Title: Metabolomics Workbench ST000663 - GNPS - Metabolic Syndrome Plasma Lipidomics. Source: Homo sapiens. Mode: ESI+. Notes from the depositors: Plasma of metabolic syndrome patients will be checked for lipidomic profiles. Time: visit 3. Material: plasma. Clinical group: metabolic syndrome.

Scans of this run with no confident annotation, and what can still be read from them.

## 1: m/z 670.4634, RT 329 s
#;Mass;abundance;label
1;119.0854;25;C9H11+
2;239.2351;2;
3;385.2946;2;
4;519.3654;3;
5;653.4397;100;C40H61O7+ (loss of NH3)
6;670.4624;31;precursor
Call: C40H64NO7+; most likely C40H60O7 as [M+NH4]+. No structure assigned. Estimated probability 0.78.
Chance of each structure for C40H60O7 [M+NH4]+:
  CCCCCCCCCCCCCCCCCC(=O)OCC(O)C1OC(c2ccc(C)cc2)OC2COC(c3ccc(C)cc3)OC21: 0.30
  CCCCCCCCCCCCCCCCCC(=O)OCC(O)C1OC(c2ccc(C)c(C)c2)OC2COC(c3ccccc3)OC21 (in silico): 0.03
  CCCCCCCCCCCCCCCC(=O)OCC(O)C1OC(c2ccc(CC)cc2)OC2COC(c3ccc(CC)cc3)OC21 (in silico): 0.03
  other: 0.64

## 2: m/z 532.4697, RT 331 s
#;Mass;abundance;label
1;102.1276;62;C6H16N+
2;143.0118;6;
3;329.2200;6;
4;413.2759;3;
5;432.3307;13;
6;515.3945;15;
7;532.4727;100;precursor
Call: Tentative composition C34H62NO3+. This scan alone may not settle the call. Estimated probability 0.84.
Chance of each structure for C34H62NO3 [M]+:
  triethyl-[2-[2-(4-octadecoxyphenyl)acetyl]oxyethyl]azanium, CCCCCCCCCCCCCCCCCCOc1ccc(CC(=O)OCC[N+](CC)(CC)CC)cc1: 0.08
  triethyl-[2-[2-(3-octadecoxyphenyl)acetyl]oxyethyl]azanium, CCCCCCCCCCCCCCCCCCOc1cccc(CC(=O)OCC[N+](CC)(CC)CC)c1: 0.04
  other: 0.88

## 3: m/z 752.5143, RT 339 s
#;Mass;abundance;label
1;146.9813;1;C2H5NaO4P+
2;184.0734;3;
3;547.4625;2;
4;547.4858;1;
5;569.4526;13;
6;569.4963;1;
7;693.4452;13;C37H67NaO8P+ (loss of C3H9N)
8;693.4954;1;
9;730.5213;1;
10;730.5462;1;
11;731.5248;1;
12;750.1008;1;
13;752.5157;100;precursor
Call: C40H76NNaO8P+; most likely C40H76NO8P as [M+Na]+. No structure assigned. Estimated probability 0.94.
